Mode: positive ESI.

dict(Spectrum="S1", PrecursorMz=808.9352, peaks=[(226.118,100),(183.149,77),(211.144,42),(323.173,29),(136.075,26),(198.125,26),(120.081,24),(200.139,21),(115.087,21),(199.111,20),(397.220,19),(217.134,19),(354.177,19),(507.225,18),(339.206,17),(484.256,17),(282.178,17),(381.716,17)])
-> Small ions: 120.081 C8H10N+, 115.087 C5H11N2O+. Retention time: 298 s.

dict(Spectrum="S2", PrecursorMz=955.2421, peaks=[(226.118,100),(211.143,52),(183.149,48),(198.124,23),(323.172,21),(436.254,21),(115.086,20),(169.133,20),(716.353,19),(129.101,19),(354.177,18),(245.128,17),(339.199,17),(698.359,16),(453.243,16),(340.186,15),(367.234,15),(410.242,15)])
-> Small ions: 115.086 C5H11N2O+. Retention time: 301 s.

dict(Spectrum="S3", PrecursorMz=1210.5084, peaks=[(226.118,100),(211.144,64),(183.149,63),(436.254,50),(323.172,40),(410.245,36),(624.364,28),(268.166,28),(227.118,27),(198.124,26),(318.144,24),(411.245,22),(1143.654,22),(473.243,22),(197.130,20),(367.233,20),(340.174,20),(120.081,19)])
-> Small ions: 120.081 C8H10N+. Retention time: 303 s.

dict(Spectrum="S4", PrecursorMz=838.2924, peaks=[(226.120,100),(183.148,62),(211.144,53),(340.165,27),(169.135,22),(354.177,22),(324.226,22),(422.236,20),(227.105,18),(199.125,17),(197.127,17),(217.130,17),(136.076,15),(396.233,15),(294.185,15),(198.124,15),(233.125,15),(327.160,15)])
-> Small ions: 136.076 C8H10NO+. Retention time: 304 s.

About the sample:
Sample origin: Homo sapiens
Mass spectrometer: maXis
This injection: clinical group: healthy; extract: methanol-water (4:1); method: positive ESI, C18 RP-UPLC, maXis Impact, 5 uL injection; material: breast milk
